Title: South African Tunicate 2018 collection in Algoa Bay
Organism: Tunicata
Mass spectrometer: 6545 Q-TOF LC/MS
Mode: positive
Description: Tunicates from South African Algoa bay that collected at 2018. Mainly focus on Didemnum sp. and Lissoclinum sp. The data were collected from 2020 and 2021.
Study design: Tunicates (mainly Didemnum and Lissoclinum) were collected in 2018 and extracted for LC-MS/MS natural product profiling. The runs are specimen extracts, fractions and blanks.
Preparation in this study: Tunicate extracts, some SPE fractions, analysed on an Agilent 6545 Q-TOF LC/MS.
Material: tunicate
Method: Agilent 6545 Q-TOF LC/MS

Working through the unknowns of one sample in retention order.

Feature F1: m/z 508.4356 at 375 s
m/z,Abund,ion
60.0807,0.12,C3H10N+
67.0527,0.03,
69.0693,0.06,C5H9+
85.0278,0.37,C4H5O2+
85.1011,0.05,C6H13+
86.0323,0.05,
89.0616,0.05,
90.0629,0.03,
97.1007,0.05,C7H13+
131.0683,0.03,
133.0882,0.04,
137.0588,0.03,C8H9O2+
283.1728,0.02,
508.4362,1.00,C31H58NO4+ precursor
What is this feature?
Likely the lipid CAR 24:2 (C31H57NO4, [M+H]+).

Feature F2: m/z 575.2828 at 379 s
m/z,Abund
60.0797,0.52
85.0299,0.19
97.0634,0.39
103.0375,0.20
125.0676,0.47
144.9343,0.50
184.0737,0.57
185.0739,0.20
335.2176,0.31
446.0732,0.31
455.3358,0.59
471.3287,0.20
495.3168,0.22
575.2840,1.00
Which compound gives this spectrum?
Neutral losses: HPO3 to 495.3168.

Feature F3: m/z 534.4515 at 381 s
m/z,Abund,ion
55.0530,0.04,
60.0812,0.04,C3H10N+
67.0527,0.03,
69.0691,0.09,C5H9+
85.0287,0.19,C4H5O2+
97.1011,0.09,C7H13+
104.1065,0.10,C5H14NO+
133.0825,0.03,
145.1004,0.04,C11H13+
184.0735,0.04,
265.1624,0.03,
363.2539,0.05,C22H35O4+ (C11H25N lost)
491.2875,0.03,
534.4514,1.00,C33H60NO4+ precursor
Identity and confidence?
Tentatively the lipid CAR 26:3 (C33H60NO4, [M]+).

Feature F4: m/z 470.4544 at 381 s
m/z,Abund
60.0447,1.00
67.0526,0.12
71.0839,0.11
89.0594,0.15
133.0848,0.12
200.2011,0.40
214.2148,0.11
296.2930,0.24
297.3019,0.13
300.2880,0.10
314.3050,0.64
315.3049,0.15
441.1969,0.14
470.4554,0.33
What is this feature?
Small ions: 89.0594 C4H9O2+, 60.0447 C2H6NO+. Often a marker: 89.0594 (polyethylene glycol unit); isomers are possible.

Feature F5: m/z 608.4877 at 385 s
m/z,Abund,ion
57.0341,0.05,C3H5O+
60.0804,0.16,
67.0547,0.10,C5H7+
69.0689,0.05,C5H9+
71.0844,0.05,
79.0541,0.07,C6H7+
81.0703,0.14,C6H9+
85.0280,1.00,C4H5O2+
95.0849,0.17,C7H11+
109.1001,0.07,
137.1314,0.07,C10H17+
144.1029,0.10,
161.1315,0.05,C12H17+
184.0723,0.05,
What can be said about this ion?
Tentative composition C36H66NO6+.

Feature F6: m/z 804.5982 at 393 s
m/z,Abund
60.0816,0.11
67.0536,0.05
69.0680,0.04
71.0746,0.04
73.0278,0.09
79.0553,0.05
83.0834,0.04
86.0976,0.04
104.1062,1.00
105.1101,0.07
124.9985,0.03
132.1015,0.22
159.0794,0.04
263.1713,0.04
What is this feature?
Tentative composition C43H84N2O9P+.

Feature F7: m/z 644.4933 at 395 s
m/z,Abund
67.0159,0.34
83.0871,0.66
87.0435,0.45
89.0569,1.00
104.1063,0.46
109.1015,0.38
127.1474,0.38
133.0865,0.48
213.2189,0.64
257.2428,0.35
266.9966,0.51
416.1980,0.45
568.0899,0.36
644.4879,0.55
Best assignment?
Small ions: 133.0865 C6H13O3+, 127.1474 C9H19+, 109.1015 C8H13+, 104.1063 C5H14NO+, 87.0435 C4H7O2+. Often a marker: 133.0865 (polyethylene glycol unit), 104.1063 (choline); isomers are possible.

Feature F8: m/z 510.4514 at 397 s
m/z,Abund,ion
57.0691,0.04,C4H9+
60.0803,0.11,C3H10N+
85.0279,0.24,C4H5O2+
86.0316,0.06,
89.0590,0.12,
124.0809,0.05,
131.0696,0.03,C6H11O3+
133.0844,0.17,
177.1113,0.03,
255.1569,0.03,
269.1709,0.03,
302.2819,0.03,
311.2142,0.03,
510.4518,1.00,C31H60NO4+ precursor
Best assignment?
Tentative composition C31H60NO4+. Likely class: Fatty Acyls.

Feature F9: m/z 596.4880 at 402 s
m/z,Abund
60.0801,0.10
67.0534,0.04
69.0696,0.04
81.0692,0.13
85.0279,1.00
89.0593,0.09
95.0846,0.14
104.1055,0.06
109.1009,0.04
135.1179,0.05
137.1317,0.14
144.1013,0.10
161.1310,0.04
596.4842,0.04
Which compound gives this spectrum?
Small ions: 137.1317 C10H17+, 95.0846 C7H11+, 89.0593 C4H9O2+, 85.0279 C4H5O2+, 81.0692 C6H9+, 60.0801 C3H10N+. Often a marker: 85.0279 (the acylcarnitine marker); isomers are possible.

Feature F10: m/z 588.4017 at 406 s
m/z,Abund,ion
71.0843,0.10,
87.0424,0.09,
95.0850,0.05,C7H11+
97.1005,0.09,C7H13+
104.1054,0.27,
129.0507,0.10,
155.0960,0.07,
171.0998,0.08,
174.0864,0.09,
198.0482,0.05,
355.3304,0.11,
447.3811,1.00,C29H51O3+ (C2H8NO4P lost)
448.3882,0.22,
498.1748,0.07,
What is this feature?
Tentative composition C31H59NO7P+. A better scan would help confirm this.

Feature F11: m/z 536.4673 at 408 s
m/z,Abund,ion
60.0800,0.24,C3H10N+
69.0709,0.08,
85.0280,0.22,C4H5O2+
89.0600,0.08,
99.0798,0.09,C6H11O+
104.1067,0.19,C5H14NO+
111.1157,0.16,
133.0851,0.18,
134.0800,0.05,
139.1100,0.09,
144.1034,0.09,
419.1658,0.05,
457.3492,0.06,
536.4681,1.00,C33H62NO4+ precursor
Identity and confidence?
Tentative composition C33H62NO4+.

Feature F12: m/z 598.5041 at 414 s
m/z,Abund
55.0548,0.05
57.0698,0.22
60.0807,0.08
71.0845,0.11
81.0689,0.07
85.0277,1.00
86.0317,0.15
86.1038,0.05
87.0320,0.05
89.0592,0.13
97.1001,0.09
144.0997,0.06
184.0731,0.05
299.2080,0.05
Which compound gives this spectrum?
Candidate ion formulas, none certain: C35H68NO6+ 0.63. Assuming C35H68NO6+: assigned ions: 85.0277 C4H5O2+, 81.0689 C6H9+, 71.0845 C5H11+, 57.0698 C4H9+, 55.0548 C4H7+.

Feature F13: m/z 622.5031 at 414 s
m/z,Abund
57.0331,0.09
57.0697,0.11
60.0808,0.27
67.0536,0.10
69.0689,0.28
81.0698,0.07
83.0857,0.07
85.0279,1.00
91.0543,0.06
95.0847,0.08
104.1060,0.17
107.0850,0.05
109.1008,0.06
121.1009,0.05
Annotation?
Candidate ion formulas, none certain: C37H68NO6+ 0.75. Assuming C37H68NO6+: main product ions: 121.1009 C9H13+, 109.1008 C8H13+, 107.0850 C8H11+, 95.0847 C7H11+, 91.0543 C7H7+, 85.0279 C4H5O2+, 83.0857 C6H11+, 81.0698 C6H9+, 69.0689 C5H9+, 67.0536 C5H7+, 57.0697 C4H9+, 57.0331 C3H5O+.

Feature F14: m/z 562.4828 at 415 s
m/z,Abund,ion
55.0553,0.08,
57.0702,0.16,C4H9+
60.0812,0.11,C3H10N+
67.0540,0.10,C5H7+
68.0583,0.07,
69.0701,0.09,C5H9+
81.0698,0.17,C6H9+
85.0285,1.00,C4H5O2+
86.0962,0.07,C5H12N+
95.0849,0.14,C7H11+
104.1064,0.16,C5H14NO+
109.1020,0.13,C8H13+
123.1174,0.09,C9H15+
144.1015,0.12,C7H14NO2+
What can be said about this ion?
Tentatively the lipid CAR 28:3 (C35H64NO4, [M]+).

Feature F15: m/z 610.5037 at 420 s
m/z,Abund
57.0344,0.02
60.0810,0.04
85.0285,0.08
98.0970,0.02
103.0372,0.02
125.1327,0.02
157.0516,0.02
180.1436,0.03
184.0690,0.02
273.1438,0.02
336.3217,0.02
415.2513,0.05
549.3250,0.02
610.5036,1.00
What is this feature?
Tentative composition C36H68NO6+.

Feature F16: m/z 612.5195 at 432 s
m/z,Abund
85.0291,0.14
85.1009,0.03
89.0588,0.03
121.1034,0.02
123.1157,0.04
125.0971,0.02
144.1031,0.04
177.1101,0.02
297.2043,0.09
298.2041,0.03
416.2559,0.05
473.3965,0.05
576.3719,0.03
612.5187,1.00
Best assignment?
Small ions: 89.0588 C4H9O2+, 85.1009 C6H13+, 85.0291 C4H5O2+. Often a marker: 89.0588 (polyethylene glycol unit); isomers are possible.

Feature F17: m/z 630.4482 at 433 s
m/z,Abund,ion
70.0712,0.07,
86.0958,0.12,C5H12N+
89.0595,0.12,
104.1069,0.74,C5H14NO+
105.1005,0.10,
133.0843,0.13,
184.0739,0.66,
214.1149,0.05,
269.2491,0.08,
485.3382,0.05,C27H50O5P+ (C7H15NO2 lost)
523.2534,0.03,
612.4498,0.05,
613.4354,0.05,
630.4451,1.00,C34H65NO7P+ precursor
Annotation?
Tentatively the lipid LPC 26:3 (C34H64NO7P, [M+H]+).

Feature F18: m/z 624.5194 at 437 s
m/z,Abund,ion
57.0695,0.18,C4H9+
60.0809,0.16,C3H10N+
69.0710,0.07,
81.0695,0.15,C6H9+
85.0281,1.00,C4H5O2+
86.0308,0.10,
97.1012,0.09,C7H13+
104.1064,0.45,C5H14NO+
119.0869,0.06,
132.1017,0.06,C6H14NO2+
137.1318,0.09,C10H17+
146.9798,0.06,
157.0495,0.06,C7H9O4+
177.1634,0.05,C13H21+
Identity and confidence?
Tentative composition C37H70NO6+.

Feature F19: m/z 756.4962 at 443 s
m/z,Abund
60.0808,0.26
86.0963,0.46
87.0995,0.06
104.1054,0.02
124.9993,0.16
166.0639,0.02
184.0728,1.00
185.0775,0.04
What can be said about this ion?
Small ions: 86.0963 C5H12N+, 60.0808 C3H10N+.

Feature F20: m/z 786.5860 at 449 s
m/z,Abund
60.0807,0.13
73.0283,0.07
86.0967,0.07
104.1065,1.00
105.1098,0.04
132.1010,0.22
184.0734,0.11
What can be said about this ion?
Small ions: 104.1065 C5H14NO+, 86.0967 C5H12N+, 73.0283 C3H5O2+, 60.0807 C3H10N+. Often a marker: 104.1065 (choline); isomers are possible.

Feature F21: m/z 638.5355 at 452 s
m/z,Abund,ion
57.0697,0.12,C4H9+
60.0811,0.11,C3H10N+
67.0545,0.04,C5H7+
69.0701,0.07,C5H9+
71.0856,0.06,C5H11+
83.0854,0.06,C6H11+
85.0282,1.00,C4H5O2+
86.0304,0.06,
95.0844,0.08,
97.1005,0.06,C7H13+
109.1002,0.07,C8H13+
121.1006,0.05,C9H13+
144.1008,0.06,
638.5347,0.09,C38H72NO6+ precursor
Identity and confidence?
Tentative composition C38H72NO6+. A better scan would help confirm this.

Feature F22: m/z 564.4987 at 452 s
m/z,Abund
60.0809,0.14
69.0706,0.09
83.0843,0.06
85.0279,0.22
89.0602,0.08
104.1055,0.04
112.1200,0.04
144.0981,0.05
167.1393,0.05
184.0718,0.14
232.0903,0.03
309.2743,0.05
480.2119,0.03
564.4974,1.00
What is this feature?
Small ions: 89.0602 C4H9O2+, 85.0279 C4H5O2+, 69.0706 C5H9+, 60.0809 C3H10N+. Often a marker: 89.0602 (polyethylene glycol unit), 85.0279 (the acylcarnitine marker); isomers are possible.

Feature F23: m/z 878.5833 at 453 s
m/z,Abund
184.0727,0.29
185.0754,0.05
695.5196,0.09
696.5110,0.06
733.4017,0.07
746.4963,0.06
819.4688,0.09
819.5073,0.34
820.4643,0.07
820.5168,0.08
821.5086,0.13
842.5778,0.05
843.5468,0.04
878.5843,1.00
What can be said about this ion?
Neutral losses: H2O + NH3 to 843.5468, C3H9N to 819.5073.

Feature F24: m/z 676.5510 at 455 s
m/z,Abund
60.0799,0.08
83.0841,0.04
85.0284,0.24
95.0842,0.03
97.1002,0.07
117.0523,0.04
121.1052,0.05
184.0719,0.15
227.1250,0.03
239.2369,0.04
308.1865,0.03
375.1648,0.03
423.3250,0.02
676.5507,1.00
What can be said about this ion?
Small ions: 85.0284 C4H5O2+, 60.0799 C3H10N+. Often a marker: 85.0284 (the acylcarnitine marker); isomers are possible.

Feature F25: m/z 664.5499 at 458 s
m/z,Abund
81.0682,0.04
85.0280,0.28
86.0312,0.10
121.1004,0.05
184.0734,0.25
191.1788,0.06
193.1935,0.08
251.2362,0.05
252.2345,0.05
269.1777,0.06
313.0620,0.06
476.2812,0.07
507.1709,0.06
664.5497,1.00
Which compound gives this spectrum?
Small ions: 121.1004 C9H13+, 85.0280 C4H5O2+.

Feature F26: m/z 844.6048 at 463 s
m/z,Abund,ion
104.1058,0.08,
111.0784,0.08,
167.0869,0.07,
184.0732,1.00,
185.0739,0.18,
595.3762,0.09,
785.4929,0.17,
786.5016,0.12,
794.5737,0.07,
808.5842,0.07,C46H83NO8P+ (2 H2O lost)
826.5963,0.19,C46H85NO9P+ (H2O lost)
827.6050,0.07,
828.5903,0.07,
844.6002,0.83,C46H87NO10P+ precursor
What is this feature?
Likely the lipid PC 38:3;O2 (C46H86NO10P, [M+H]+).

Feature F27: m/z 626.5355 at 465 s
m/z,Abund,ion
55.0546,0.06,C4H7+
57.0691,0.06,C4H9+
81.0690,0.05,C6H9+
83.0849,0.08,C6H11+
85.0284,1.00,C4H5O2+
86.0952,0.09,
89.0599,0.14,
97.1003,0.06,C7H13+
104.1057,0.17,
121.0994,0.08,
145.1044,0.06,
184.0720,0.11,
311.2184,0.05,
626.5364,0.05,C37H72NO6+ precursor
Best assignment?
Tentative composition C37H72NO6+. The call may need more than this one scan.

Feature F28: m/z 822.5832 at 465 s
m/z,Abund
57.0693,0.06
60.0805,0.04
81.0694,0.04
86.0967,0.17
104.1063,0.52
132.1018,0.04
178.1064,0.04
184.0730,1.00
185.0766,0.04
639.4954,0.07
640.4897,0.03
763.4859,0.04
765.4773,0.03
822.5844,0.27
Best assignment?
Small ions: 104.1063 C5H14NO+, 86.0967 C5H12N+, 57.0693 C4H9+. Often a marker: 104.1063 (choline); isomers are possible.

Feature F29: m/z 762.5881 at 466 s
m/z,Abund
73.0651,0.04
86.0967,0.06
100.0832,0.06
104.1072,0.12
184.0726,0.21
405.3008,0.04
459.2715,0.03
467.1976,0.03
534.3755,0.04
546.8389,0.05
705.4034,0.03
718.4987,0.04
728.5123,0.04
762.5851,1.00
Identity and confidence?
Small ions: 104.1072 C5H14NO+, 86.0967 C5H12N+, 73.0651 C4H9O+. Often a marker: 104.1072 (choline); isomers are possible.
